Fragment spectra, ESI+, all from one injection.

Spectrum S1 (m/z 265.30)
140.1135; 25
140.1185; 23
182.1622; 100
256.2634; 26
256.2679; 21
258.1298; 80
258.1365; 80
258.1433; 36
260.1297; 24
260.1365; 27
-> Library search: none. No confident formula. Observed at 13.9 min.

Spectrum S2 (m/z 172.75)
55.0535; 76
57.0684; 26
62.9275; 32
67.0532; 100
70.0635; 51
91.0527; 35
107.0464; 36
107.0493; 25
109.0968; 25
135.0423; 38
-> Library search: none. No confident formula. Observed at 13.9 min.

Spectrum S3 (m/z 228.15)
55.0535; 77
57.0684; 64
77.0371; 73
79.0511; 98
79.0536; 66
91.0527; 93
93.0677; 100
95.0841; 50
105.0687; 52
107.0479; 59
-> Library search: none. No confident formula. Observed at 13.9 min.

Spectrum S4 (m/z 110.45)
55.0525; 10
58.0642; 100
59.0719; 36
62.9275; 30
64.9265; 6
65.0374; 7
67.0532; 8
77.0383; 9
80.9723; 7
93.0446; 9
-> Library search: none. No confident formula. Observed at 13.9 min.

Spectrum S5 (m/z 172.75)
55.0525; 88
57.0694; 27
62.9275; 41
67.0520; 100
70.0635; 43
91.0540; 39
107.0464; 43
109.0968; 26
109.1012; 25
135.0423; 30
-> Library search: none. No confident formula. Observed at 13.9 min.

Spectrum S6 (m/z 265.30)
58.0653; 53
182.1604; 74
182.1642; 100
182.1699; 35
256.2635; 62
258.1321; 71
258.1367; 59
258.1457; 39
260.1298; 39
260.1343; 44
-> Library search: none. No confident formula. Fragments with one fitting formula: 58.0653 C3H8N+. Observed at 13.9 min.

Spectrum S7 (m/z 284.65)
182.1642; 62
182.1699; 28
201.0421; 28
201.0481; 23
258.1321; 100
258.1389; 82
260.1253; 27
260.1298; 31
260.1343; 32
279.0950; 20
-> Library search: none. No confident formula. Observed at 13.9 min.

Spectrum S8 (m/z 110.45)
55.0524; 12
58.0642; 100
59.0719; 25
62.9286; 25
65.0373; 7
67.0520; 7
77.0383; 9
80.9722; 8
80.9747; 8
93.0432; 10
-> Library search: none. No confident formula. Observed at 14.0 min.

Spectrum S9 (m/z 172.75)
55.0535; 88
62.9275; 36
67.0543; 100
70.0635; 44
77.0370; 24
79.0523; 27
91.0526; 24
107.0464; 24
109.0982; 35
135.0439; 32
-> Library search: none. No confident formula. Observed at 14.0 min.

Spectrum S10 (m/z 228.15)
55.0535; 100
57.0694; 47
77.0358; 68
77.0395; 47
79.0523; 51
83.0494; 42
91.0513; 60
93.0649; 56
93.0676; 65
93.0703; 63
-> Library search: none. No confident formula. Fragments with one fitting formula: 93.0703 C7H9+. Observed at 14.0 min.

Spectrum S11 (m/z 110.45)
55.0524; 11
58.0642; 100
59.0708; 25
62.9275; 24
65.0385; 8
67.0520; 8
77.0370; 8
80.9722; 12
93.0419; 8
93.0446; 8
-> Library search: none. No confident formula. Observed at 14.0 min.

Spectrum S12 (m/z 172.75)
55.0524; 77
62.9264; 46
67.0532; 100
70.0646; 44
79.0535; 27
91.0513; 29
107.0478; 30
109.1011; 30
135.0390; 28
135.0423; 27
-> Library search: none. No confident formula. Observed at 14.0 min.

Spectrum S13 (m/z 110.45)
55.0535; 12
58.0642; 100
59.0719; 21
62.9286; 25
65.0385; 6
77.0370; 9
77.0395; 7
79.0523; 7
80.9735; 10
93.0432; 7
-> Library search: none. No confident formula. Observed at 14.0 min.

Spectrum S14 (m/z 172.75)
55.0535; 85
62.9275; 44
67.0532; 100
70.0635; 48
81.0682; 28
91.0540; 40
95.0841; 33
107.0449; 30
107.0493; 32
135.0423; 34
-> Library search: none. No confident formula. Observed at 14.0 min.

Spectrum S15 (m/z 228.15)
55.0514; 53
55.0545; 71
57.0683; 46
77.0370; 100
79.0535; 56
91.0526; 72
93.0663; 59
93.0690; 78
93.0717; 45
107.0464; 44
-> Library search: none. No confident formula. Fragments with one fitting formula: 55.0545 C4H7+. Observed at 14.0 min.

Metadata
Source given for the study: Water
Material: drinking water passive sampler extract
Method: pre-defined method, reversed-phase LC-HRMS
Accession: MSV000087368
